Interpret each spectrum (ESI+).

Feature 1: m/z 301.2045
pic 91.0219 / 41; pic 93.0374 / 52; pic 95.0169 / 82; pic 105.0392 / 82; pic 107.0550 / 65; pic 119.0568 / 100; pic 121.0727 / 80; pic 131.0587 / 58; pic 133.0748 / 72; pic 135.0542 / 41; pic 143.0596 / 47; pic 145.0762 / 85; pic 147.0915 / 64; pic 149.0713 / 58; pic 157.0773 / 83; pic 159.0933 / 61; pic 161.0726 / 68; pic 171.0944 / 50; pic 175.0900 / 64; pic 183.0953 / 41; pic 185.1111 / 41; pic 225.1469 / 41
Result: No annotation. Elutes at 187 s.

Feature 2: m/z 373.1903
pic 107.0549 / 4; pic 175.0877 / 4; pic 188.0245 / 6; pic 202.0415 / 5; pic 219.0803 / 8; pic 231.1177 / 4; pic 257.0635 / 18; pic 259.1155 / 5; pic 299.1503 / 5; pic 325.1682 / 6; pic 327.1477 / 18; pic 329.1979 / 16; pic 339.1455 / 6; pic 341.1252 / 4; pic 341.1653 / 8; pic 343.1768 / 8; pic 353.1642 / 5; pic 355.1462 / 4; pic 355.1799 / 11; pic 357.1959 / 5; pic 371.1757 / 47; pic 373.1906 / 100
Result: Losses from the precursor: H2O to 355.1799, C2H6O to 327.1477. Elutes at 188 s.

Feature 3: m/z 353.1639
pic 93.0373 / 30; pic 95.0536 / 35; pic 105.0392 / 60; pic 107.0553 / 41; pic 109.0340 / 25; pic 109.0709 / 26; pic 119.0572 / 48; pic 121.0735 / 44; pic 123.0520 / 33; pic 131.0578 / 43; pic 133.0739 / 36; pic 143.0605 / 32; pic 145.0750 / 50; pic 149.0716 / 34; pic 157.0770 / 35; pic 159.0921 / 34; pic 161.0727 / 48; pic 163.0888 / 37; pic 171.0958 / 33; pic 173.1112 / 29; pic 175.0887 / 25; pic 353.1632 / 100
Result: Unknown. Elutes at 188 s.

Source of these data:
Species: Sarcophyton glaucum
Mass spectrometer: maXis
Study design: Soft coral Sarcophyton colonies were collected at many reef sites and extracted for untargeted LC-MS/MS metabolomics. The design allows comparison of chemistry between two species and between genetic clades of S. glaucum.
Preparation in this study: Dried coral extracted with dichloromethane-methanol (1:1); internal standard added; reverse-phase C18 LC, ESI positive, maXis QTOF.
Material: soft coral tissue, dried
Method: C18 reverse phase, ESI positive, maXis
Genotype: clade D
Extract: dichloromethane-methanol (1:1)
Latitude and longitude as deposited: 7.27 N, 134.53 E
Project: Sarcophyton coral samples from Palau
MassIVE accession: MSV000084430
